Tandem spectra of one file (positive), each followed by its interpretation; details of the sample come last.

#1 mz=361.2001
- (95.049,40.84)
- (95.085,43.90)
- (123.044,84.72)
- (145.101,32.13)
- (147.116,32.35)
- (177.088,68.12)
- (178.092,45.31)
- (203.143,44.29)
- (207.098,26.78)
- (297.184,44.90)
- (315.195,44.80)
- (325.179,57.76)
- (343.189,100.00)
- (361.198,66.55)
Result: Mass differences fit H2O to 343.189, 2 H2O to 325.179, CH2O2 to 315.195, CH2O2 + H2O to 297.184. Small ions: 147.116 C11H15+, 145.101 C11H13+, 123.044 C7H7O2+, 95.085 C7H11+, 95.049 C6H7O+. RT = 4.7 min

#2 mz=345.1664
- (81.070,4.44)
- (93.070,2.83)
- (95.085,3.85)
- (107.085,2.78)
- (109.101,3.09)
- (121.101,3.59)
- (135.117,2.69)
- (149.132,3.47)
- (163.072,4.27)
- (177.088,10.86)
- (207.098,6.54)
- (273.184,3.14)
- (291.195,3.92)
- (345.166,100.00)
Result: Ion C18H26NaO5+, likely [M+Na]+ of C18H26O5; structure open. RT = 4.7 min.
Fragment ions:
345.166 precursor
207.098 C10H16NaO3+
177.088 C9H14NaO2+
163.072 C8H12NaO2+
149.132 C11H17+
135.117 C10H15+
109.101 C8H13+
107.085 C8H11+
95.085 C7H11+
93.070 C7H9+
81.070 C6H9+

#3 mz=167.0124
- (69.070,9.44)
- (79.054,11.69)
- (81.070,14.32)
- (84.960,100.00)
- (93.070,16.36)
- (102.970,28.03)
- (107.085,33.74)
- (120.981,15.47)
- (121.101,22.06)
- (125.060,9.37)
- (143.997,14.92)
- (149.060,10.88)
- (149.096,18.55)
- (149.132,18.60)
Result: Reads as inorganic or metal-containing ion. A better scan would help confirm this. RT = 4.6 min

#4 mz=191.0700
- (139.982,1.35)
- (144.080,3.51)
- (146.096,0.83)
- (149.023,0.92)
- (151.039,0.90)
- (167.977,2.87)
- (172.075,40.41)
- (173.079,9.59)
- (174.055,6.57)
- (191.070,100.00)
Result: Tentative composition C11H11O3+. A better scan would help confirm this. RT = 4.6 min

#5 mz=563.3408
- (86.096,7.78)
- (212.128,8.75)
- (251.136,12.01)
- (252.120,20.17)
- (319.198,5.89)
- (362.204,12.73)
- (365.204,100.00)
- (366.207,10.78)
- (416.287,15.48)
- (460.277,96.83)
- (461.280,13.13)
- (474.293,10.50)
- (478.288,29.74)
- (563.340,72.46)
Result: Ion C27H48N4NaO7+, likely [M+Na]+ of C27H48N4O7; structure open. RT = 4.6 min.
Fragment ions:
563.340 precursor
478.288 C23H41N3NaO6+ loss of C4H7NO
474.293 C24H41N3NaO5+ loss of C3H7NO2
460.277 C23H39N3NaO5+
416.287 C22H39N3NaO3+
362.204 C17H29N3NaO4+
252.120 C11H19NNaO4+
251.136 C11H20N2NaO3+
212.128 C11H18NO3+
86.096 C5H12N+

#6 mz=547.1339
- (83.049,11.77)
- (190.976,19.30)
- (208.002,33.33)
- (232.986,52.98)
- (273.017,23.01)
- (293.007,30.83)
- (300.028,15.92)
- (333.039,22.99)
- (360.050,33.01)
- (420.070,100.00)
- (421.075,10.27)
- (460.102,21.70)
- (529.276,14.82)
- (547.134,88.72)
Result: Small ions: 83.049 C5H7O+. RT = 4.8 min

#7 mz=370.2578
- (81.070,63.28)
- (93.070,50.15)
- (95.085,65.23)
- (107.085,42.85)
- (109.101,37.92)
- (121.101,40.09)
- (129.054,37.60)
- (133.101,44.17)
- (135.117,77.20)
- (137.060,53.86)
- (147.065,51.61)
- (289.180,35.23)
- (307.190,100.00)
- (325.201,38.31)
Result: Ion C20H36NO5+, likely [M+NH4]+ of C20H32O5; structure open. RT = 4.8 min.
Fragment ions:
325.201 C18H29O5+ loss of C2H7N
307.190 C18H27O4+ loss of C2H9NO
289.180 C18H25O3+ loss of C2H11NO2
147.065 C6H11O4+
137.060 C8H9O2+
135.117 C10H15+
133.101 C10H13+
129.054 C6H9O3+
109.101 C8H13+
107.085 C8H11+
95.085 C7H11+
93.070 C7H9+
81.070 C6H9+

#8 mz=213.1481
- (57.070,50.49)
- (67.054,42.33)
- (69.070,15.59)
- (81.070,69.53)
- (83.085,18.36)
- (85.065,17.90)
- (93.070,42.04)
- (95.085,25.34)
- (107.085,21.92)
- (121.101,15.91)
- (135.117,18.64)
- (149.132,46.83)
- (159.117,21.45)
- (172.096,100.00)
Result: Composition C12H21O3+; not identified further. RT = 4.6 min.
Fragment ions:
159.117 C12H15+ loss of 3 H2O
149.132 C11H17+ loss of CH2O2 + H2O
135.117 C10H15+ loss of C2H6O3
107.085 C8H11+
95.085 C7H11+
93.070 C7H9+
85.065 C5H9O+
83.085 C6H11+
81.070 C6H9+
69.070 C5H9+
67.054 C5H7+
57.070 C4H9+

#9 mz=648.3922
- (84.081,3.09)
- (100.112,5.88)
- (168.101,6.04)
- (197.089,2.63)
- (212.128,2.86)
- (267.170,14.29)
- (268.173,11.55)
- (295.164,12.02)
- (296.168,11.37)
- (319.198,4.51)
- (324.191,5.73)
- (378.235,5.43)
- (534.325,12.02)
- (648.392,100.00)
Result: Ion C31H55N5NaO8+, likely [M+Na]+ of C31H55N5O8; structure open. RT = 4.6 min.
Fragment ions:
648.392 precursor
534.325 C25H45N5NaO6+
378.235 C18H33N3NaO4+
324.191 C16H26N3O4+
319.198 C16H28N2NaO3+
296.168 C11H23N5NaO3+
295.164 C15H23N2O4+
268.173 C10H23N5NaO2+
267.170 C14H23N2O3+
212.128 C11H18NO3+
197.089 C7H14N2NaO3+
168.101 C9H14NO2+
100.112 C6H14N+
84.081 C5H10N+

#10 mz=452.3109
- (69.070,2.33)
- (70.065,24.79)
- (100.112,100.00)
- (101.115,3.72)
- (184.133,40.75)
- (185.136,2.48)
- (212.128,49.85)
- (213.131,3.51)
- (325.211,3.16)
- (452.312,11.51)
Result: Ion C24H42N3O5+, likely [M+H]+ of C24H41N3O5; structure open. Likely class: Peptidomimetics. RT = 4.8 min.
Fragment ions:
452.312 precursor
212.128 C11H18NO3+
184.133 C10H18NO2+
100.112 C6H14N+
70.065 C4H8N+

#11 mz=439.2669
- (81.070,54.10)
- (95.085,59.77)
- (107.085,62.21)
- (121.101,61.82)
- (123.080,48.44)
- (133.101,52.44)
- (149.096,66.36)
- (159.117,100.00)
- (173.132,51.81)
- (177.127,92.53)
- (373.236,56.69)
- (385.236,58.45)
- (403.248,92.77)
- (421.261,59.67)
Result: Ion C24H39O7+, likely [M+H]+ of C24H38O7; structure open. RT = 4.8 min.
Fragment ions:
403.248 C24H35O5+ loss of 2 H2O
385.236 C24H33O4+ loss of 3 H2O
373.236 C23H33O4+ loss of CH6O3
177.127 C12H17O+
173.132 C13H17+
159.117 C12H15+
149.096 C10H13O+
133.101 C10H13+
123.080 C8H11O+
107.085 C8H11+
95.085 C7H11+
81.070 C6H9+

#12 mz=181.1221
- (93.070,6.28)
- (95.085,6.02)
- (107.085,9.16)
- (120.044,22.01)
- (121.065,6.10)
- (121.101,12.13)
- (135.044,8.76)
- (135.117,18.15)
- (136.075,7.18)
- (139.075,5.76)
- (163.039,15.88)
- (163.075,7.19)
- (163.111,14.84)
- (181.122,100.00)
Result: Composition C11H17O2+; not identified further. A better scan would help confirm this. RT = 4.6 min.
Fragment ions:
181.122 precursor
163.111 C11H15O+ loss of H2O
139.075 C8H11O2+ loss of C3H6
135.117 C10H15+ loss of CH2O2
121.065 C8H9O+ loss of C3H8O
107.085 C8H11+ loss of C3H6O2
95.085 C7H11+ loss of C4H6O2
93.070 C7H9+ loss of C4H8O2
Possible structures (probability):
Dihydroactinidiolide, CC1(C)CCCC2(C)OC(=O)C=C12 as [M+H]+, p=23%
5-(but-3-en-1-yl)-3-propylfuran-2(5H)-one, C=CCCC1C=C(CCC)C(=O)O1 as [M+H]+, p=13%
2-(4-hydroxy-4-methylhexyl)-2H-furan-5-one, CCC(C)(O)CCCC1C=CC(=O)O1 as [M+H-H2O]+ (in silico), p=3%
none of these, p=61%

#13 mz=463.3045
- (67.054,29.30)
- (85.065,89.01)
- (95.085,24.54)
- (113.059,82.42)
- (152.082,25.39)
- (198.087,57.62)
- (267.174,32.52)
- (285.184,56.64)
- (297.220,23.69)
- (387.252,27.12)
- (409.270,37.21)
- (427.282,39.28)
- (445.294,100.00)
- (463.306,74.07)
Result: Ion C27H43O6+, likely [M+H]+ of C27H42O6; structure open. Likely class: Steroids and steroid derivatives. RT = 4.9 min.
Fragment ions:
463.306 precursor
445.294 C27H41O5+ loss of H2O
427.282 C27H39O4+ loss of 2 H2O
387.252 C24H35O4+ loss of C3H8O2
297.220 C21H29O+
285.184 C19H25O2+
113.059 C6H9O2+
95.085 C7H11+
85.065 C5H9O+
67.054 C5H7+

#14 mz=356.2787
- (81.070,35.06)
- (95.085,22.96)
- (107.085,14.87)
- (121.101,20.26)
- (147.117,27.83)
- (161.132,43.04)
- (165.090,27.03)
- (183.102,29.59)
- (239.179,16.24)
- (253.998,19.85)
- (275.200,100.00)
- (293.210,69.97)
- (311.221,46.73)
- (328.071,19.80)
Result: Tentative composition C20H38NO4+. RT = 4.8 min.
Fragment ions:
311.221 C18H31O4+ loss of C2H7N
293.210 C18H29O3+ loss of C2H9NO
275.200 C18H27O2+ loss of C2H11NO2
239.179 C18H23+
183.102 C10H15O3+
165.090 C10H13O2+
161.132 C12H17+
147.117 C11H15+
107.085 C8H11+
95.085 C7H11+
81.070 C6H9+

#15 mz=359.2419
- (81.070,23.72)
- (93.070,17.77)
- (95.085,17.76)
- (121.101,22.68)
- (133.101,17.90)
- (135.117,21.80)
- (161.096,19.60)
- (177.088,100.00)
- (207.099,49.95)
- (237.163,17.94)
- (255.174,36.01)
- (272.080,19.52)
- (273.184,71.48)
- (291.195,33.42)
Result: Tentative composition C19H35O6+. RT = 4.7 min.
Fragment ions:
291.195 C18H27O3+ loss of CH8O3
273.184 C18H25O2+ loss of CH10O4
255.174 C18H23O+
161.096 C11H13O+
135.117 C10H15+
133.101 C10H13+
95.085 C7H11+
93.070 C7H9+
81.070 C6H9+

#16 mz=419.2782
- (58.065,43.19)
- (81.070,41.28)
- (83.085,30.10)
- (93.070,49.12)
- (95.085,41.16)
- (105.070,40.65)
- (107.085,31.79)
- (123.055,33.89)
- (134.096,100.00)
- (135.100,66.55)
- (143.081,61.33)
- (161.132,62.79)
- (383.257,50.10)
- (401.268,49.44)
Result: Ion C25H39O5+, likely [M+H]+ of C25H38O5; structure open. RT = 4.6 min.
Fragment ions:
401.268 C25H37O4+ loss of H2O
383.257 C25H35O3+ loss of 2 H2O
161.132 C12H17+
107.085 C8H11+
105.070 C8H9+
95.085 C7H11+
93.070 C7H9+
83.085 C6H11+
81.070 C6H9+

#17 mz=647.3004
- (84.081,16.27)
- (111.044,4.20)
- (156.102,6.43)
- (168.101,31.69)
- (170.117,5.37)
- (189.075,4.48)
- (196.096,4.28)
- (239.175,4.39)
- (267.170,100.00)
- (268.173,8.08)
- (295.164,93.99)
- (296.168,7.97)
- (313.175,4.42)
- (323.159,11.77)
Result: Small ions: 170.117 C9H16NO2+, 156.102 C8H14NO2+, 84.081 C5H10N+. Possible markers: 84.081 (lysine or pipecolate immonium). RT = 4.7 min

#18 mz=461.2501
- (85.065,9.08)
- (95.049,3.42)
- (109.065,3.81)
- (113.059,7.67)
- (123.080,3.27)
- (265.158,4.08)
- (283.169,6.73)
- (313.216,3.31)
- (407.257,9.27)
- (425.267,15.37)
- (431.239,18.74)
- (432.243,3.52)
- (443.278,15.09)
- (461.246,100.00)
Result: Mass differences fit CH2O to 431.239. Small ions: 123.080 C8H11O+, 113.059 C6H9O2+, 109.065 C7H9O+, 95.049 C6H7O+, 85.065 C5H9O+. RT = 4.8 min

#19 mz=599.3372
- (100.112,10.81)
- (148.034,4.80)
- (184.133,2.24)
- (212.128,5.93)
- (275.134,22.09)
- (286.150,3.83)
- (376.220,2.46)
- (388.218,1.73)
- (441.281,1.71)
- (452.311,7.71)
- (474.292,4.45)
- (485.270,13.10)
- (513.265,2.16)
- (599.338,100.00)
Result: Small ions: 100.112 C6H14N+. RT = 4.8 min

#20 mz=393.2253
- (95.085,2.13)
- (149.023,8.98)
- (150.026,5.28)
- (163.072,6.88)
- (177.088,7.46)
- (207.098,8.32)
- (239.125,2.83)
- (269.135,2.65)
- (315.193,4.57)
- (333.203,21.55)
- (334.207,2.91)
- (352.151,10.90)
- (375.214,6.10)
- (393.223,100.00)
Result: Ion C20H34NaO6+, likely [M+Na]+ of C20H34O6; structure open. RT = 4.6 min.
Fragment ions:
393.223 precursor
375.214 C20H32NaO5+ loss of H2O
333.203 C18H30NaO4+ loss of C2H4O2
315.193 C18H28NaO3+ loss of C2H6O3
269.135 C12H22NaO5+
239.125 C11H20NaO4+
207.098 C10H16NaO3+
177.088 C9H14NaO2+
163.072 C8H12NaO2+
149.023 C8H5O3+
95.085 C7H11+

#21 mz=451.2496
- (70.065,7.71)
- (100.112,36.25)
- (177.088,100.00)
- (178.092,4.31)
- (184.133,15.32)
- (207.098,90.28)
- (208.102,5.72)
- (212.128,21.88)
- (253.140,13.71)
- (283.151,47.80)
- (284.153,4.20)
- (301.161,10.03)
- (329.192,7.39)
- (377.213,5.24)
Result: Small ions: 100.112 C6H14N+, 70.065 C4H8N+. RT = 4.7 min

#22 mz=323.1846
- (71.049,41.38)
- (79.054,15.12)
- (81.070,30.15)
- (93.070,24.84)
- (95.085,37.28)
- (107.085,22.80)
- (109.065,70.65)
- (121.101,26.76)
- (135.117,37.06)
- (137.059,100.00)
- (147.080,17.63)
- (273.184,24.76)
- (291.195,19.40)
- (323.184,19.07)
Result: Composition C18H27O5+; not identified further. A better scan would help confirm this. RT = 4.7 min.
Fragment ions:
323.184 precursor
147.080 C10H11O+
137.059 C8H9O2+
135.117 C10H15+
109.065 C7H9O+
107.085 C8H11+
95.085 C7H11+
93.070 C7H9+
81.070 C6H9+
79.054 C6H7+
71.049 C4H7O+

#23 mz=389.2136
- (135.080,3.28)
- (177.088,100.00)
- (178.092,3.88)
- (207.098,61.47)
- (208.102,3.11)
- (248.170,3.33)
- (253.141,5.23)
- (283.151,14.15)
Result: Ion C15H29N6O6+, likely [M+H]+ of C15H28N6O6; structure open. RT = 4.5 min.
Fragment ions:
283.151 C11H19N6O3+
253.141 C10H17N6O2+
207.098 C8H11N6O+
177.088 C7H9N6+
Possible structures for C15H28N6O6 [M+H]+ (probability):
COCN(COC)c1nc(N(COC)COC)nc(N2COC(C)OC2)n1, p=10%
COCN(COC)c1nc(N(COC)COC)nc(N(COC)C(C)=O)n1 (in silico), p=3%
none of these, p=87%

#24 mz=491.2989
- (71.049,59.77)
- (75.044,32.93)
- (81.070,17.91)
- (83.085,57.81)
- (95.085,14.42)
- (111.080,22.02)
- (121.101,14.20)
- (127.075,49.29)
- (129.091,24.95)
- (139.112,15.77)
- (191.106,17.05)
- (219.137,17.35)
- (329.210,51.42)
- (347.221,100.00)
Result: Tentative composition C28H43O7+. RT = 4.8 min.
Fragment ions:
347.221 C21H31O4+
329.210 C21H29O3+
219.137 C14H19O2+
191.106 C12H15O2+
139.112 C9H15O+
129.091 C7H13O2+
127.075 C7H11O2+
111.080 C7H11O+
95.085 C7H11+
83.085 C6H11+
81.070 C6H9+
75.044 C3H7O2+
71.049 C4H7O+

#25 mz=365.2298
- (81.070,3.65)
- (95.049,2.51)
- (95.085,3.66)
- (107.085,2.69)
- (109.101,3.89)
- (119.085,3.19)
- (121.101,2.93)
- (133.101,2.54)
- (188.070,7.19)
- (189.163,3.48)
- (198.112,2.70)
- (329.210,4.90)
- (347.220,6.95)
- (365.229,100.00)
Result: Mass differences fit H2O to 347.220, 2 H2O to 329.210. Small ions: 133.101 C10H13+, 119.085 C9H11+, 109.101 C8H13+, 107.085 C8H11+, 95.085 C7H11+, 95.049 C6H7O+, 81.070 C6H9+. RT = 4.6 min

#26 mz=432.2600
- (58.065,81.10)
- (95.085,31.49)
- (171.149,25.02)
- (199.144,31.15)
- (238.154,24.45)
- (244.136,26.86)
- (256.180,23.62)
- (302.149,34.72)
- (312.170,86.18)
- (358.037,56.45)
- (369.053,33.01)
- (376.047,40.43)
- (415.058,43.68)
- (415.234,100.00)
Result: [M+NH4]+ of C22H30N4O4; a weak lead is Tentoxin, CC(C)CC1NC(=O)C(C)N(C)C(=O)CNC(=O)C(=Cc2ccccc2)N(C)C1=O or something close to it. Likely class: Carboxylic acids and derivatives. RT = 4.6 min.
Fragment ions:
415.234 C22H31N4O4+ loss of NH3
312.170 C18H22N3O2+
302.149 C16H20N3O3+
256.180 C16H22N3+
238.154 C12H20N3O2+
199.144 C10H19N2O2+
171.149 C9H19N2O+
95.085 C7H11+
58.065 C3H8N+
Possible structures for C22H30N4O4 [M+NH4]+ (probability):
Tentoxin, CC(C)CC1NC(=O)C(C)N(C)C(=O)CNC(=O)C(=Cc2ccccc2)N(C)C1=O, p=62%
none of these, p=38%

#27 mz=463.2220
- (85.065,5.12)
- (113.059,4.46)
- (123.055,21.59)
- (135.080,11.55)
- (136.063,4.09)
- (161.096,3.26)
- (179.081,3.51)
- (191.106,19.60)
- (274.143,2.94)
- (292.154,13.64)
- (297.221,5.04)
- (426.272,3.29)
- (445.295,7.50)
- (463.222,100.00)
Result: Ion C27H31N2O5+, likely [M]+ of C27H31N2O5; structure open. RT = 4.5 min.
Fragment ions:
463.222 precursor
292.154 C16H22NO4+
274.143 C16H20NO3+
191.106 C12H15O2+
179.081 C9H11N2O2+
161.096 C11H13O+
136.063 C7H8N2O+•
135.080 C9H11O+
123.055 C6H7N2O+
113.059 C6H9O2+
85.065 C5H9O+
Possible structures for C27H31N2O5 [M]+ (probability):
CC(C)(c1ccc(OCC(O)C[n+]2cccc(C(N)=O)c2)cc1)c1ccc(OCC2CO2)cc1 (in silico), p=11%
none of these, p=89%

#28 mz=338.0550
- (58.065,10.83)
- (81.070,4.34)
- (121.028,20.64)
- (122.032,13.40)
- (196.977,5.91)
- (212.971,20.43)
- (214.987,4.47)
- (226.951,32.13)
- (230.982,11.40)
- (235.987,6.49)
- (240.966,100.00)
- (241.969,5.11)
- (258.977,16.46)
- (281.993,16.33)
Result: Reads as inorganic or metal-containing ion. RT = 4.8 min

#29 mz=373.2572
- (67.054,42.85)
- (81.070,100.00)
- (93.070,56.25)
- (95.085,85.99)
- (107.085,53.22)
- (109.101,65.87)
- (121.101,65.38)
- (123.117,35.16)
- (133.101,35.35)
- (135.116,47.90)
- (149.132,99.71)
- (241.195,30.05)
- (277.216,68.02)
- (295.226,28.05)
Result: Ion C20H37O6+, likely [M+H]+ of C20H36O6; structure open. RT = 4.8 min.
Fragment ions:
295.226 C18H31O3+ loss of C2H6O3
277.216 C18H29O2+ loss of C2H8O4
241.195 C18H25+
149.132 C11H17+
135.116 C10H15+
133.101 C10H13+
123.117 C9H15+
109.101 C8H13+
107.085 C8H11+
95.085 C7H11+
93.070 C7H9+
81.070 C6H9+
67.054 C5H7+

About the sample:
Organism or sample type: Alternaria
MS platform: Q Exactive
Preparation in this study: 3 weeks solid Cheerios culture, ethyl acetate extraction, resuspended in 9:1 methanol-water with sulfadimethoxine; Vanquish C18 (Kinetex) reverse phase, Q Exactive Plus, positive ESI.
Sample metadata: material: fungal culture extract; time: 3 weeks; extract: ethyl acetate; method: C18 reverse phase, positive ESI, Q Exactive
Dataset: Chemical and Genetic Fungal Diversity
